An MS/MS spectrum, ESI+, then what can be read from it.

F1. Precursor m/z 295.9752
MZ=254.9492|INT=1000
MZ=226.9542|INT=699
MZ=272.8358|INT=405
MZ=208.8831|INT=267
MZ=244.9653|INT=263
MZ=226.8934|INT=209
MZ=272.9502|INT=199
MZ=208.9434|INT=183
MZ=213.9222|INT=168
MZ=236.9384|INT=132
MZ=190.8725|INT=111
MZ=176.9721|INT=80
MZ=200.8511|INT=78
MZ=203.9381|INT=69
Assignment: Reads as inorganic or metal-containing ion. Observed at 1462 s.

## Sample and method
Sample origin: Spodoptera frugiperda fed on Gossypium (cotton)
MS platform: Q Exactive
Preparation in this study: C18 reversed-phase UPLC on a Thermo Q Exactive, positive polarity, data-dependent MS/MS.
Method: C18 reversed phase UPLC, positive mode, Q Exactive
Material: larval midgut content
Data set: Massive Cotton pos gutcontent faeces
Accession: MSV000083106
